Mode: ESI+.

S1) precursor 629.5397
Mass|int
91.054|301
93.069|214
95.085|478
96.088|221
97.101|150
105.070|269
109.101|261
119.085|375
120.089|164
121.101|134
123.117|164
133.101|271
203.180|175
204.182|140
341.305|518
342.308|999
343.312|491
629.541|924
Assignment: Ion formula probably C41H71O4+. What was isolated is the M+2 isotope of that ion. Estimated probability 0.80. RT 17.2 min.

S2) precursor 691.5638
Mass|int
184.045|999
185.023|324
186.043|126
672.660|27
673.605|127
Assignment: Likely inorganic or metal-containing ion. A better scan would help confirm this. Estimated probability 0.72. RT 17.2 min.

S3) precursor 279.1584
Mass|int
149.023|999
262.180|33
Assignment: C16H23O4+; most likely C16H22O4 as [M+H]+. No structure assigned. Class: Benzene and substituted derivatives. Estimated probability 0.79. RT 16.5 min.
Peak assignments: 149.023 C8H5O3+ (C8H18O lost)
Possible structures for C16H22O4 [M+H]+ (probability): Dibutyl phthalate, CCCCOC(=O)c1ccccc1C(=O)OCCCC, p=27% | Diisobutyl phthalate, CC(C)COC(=O)c1ccccc1C(=O)OCC(C)C, p=7% | Octyl hydrogen phthalate, CCCCCCCCOC(=O)c1ccccc1C(=O)O, p=7% | none of these, p=59%

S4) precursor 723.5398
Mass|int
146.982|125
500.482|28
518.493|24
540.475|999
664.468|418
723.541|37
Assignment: Tentatively the lipid SM 34:2;O2 (C39H77N2O6P, [M+Na]+). Estimated probability 0.55. RT 16.7 min.
Peak assignments: 146.982 C2H5NaO4P+ | 664.468 C36H68NNaO6P+ (C3H9N lost) | 723.541 C39H77N2NaO6P+ precursor

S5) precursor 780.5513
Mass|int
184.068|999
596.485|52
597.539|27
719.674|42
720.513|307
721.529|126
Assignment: The ion is C44H79NO8P+. Much of the strong signal is not assigned to this ion. RT 17.1 min.

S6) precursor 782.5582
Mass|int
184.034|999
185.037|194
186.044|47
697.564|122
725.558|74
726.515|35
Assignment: Ion formula probably C44H79NO8P+. What was isolated is the M+2 isotope of that ion. RT 16.2 min.

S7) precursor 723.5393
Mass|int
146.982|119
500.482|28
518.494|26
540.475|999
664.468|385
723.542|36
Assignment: Tentatively the lipid SM 34:2;O2 (C39H77N2O6P, [M+Na]+). Estimated probability 0.55. RT 16.3 min.
Peak assignments: 146.982 C2H5NaO4P+ | 664.468 C36H68NNaO6P+ (C3H9N lost) | 723.542 C39H77N2NaO6P+ precursor

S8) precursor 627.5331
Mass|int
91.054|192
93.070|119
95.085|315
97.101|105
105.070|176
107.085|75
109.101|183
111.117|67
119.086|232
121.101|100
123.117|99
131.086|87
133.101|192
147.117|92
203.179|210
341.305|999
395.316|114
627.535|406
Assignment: Ion formula probably C41H71O4+. RT 17.1 min.
Peak assignments: 91.054 C7H7+ | 93.070 C7H9+ | 95.085 C7H11+ | 97.101 C7H13+ | 105.070 C8H9+ | 107.085 C8H11+ | 109.101 C8H13+ | 111.117 C8H15+ | 119.086 C9H11+ | 121.101 C9H13+ | 123.117 C9H15+ | 131.086 C10H11+ | 133.101 C10H13+ | 147.117 C11H15+ | 203.179 C15H23+ | 341.305 C21H41O3+ | 395.316 C24H43O4+ | 627.535 C41H71O4+ precursor

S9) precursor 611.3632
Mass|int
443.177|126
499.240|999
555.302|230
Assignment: Ion formula probably C40H52O3P+. Class: Benzene and substituted derivatives. Estimated probability 0.66. RT 16.6 min.
Peak assignments: 443.177 C28H28O3P+ (C12H24 lost) | 499.240 C32H36O3P+ (C8H16 lost) | 555.302 C36H44O3P+ (C4H8 lost)
Possible structures for C40H51O3P [M+H]+ (probability): CC(C)(C)c1ccc(OP(Oc2ccc(-c3ccccc3)cc2)Oc2ccc(C(C)(C)C)cc2C(C)(C)C)c(C(C)(C)C)c1 (in silico), p=10% | none of these, p=90%

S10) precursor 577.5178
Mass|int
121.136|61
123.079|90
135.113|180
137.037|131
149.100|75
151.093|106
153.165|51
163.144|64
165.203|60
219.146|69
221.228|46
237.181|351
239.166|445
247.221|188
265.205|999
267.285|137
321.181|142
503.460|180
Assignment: The ion is C37H69O4+. A better scan would help confirm this. RT 16.9 min.

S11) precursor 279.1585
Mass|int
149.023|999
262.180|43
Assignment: C16H23O4+; most likely C16H22O4 as [M+H]+. No structure assigned. Class: Benzene and substituted derivatives. A better scan would help confirm this. Estimated probability 0.89. RT 17.1 min.
Peak assignments: 149.023 C8H5O3+ (C8H18O lost)
Possible structures for C16H22O4 [M+H]+ (probability): Dibutyl phthalate, CCCCOC(=O)c1ccccc1C(=O)OCCCC, p=30% | Diisobutyl phthalate, CC(C)COC(=O)c1ccccc1C(=O)OCC(C)C, p=5% | Octyl hydrogen phthalate, CCCCCCCCOC(=O)c1ccccc1C(=O)O, p=5% | none of these, p=60%

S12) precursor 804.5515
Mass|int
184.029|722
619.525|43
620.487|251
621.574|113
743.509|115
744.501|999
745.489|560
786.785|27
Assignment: Ion formula probably C46H79NO8P+. A better scan would help confirm this. RT 16.2 min.

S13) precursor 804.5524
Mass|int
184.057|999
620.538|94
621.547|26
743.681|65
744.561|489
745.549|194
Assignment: Ion formula probably C44H80NNaO8P+. A better scan would help confirm this. RT 17.1 min.

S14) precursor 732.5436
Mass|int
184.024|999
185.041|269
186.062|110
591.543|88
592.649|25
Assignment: Ion formula probably C40H77NO8P+. Class: Glycerophospholipids. What was isolated is the M+2 isotope of that ion. Estimated probability 0.80. RT 17.0 min.

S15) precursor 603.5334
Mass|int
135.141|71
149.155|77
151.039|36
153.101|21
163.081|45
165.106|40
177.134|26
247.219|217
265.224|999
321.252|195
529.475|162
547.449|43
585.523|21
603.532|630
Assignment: The ion is C39H71O4+. A better scan would help confirm this. Much of the strong signal is not assigned to this ion. RT 17.1 min.

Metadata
MS platform: LTQ Velos ETD
Method: LC-MS/MS lipidomics positive mode
Run type: pooled QC
Dataset: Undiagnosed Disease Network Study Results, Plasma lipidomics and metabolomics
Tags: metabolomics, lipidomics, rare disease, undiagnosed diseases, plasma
